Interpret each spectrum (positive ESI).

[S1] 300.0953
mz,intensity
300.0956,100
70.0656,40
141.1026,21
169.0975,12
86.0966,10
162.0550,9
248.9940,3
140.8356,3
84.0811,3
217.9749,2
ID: Fragments with one fitting formula: 169.0975 C8H13N2O2+, 141.1026 C7H13N2O+, 86.0966 C5H12N+, 84.0811 C5H10N+, 70.0656 C4H8N+. Often a marker: 86.0966 (leucine or isoleucine immonium), 70.0656 (proline immonium); isomers are possible. Tentative formulas, best first: C13H15N3NaO4+ (82% of fragment height). Retention time: 92 s.

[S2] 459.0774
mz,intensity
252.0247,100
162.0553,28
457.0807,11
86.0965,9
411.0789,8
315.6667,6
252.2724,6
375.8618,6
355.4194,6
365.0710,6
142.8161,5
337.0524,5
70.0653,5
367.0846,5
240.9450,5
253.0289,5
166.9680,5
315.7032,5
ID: Fragments with one fitting formula: 86.0965 C5H12N+, 70.0653 C4H8N+. Retention time: 93 s.

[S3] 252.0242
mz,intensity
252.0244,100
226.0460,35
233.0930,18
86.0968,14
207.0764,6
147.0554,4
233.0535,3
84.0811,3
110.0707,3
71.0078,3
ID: Unknown. Retention time: 94 s.

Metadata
Sample origin: Mus musculus
Instrument: Q Exactive
Preparation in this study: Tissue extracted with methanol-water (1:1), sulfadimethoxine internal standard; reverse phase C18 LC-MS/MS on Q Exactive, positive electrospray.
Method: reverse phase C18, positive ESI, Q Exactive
Extract: methanol-water (1:1)
Title: ABX 3D Mouse Plates 1-16
Repository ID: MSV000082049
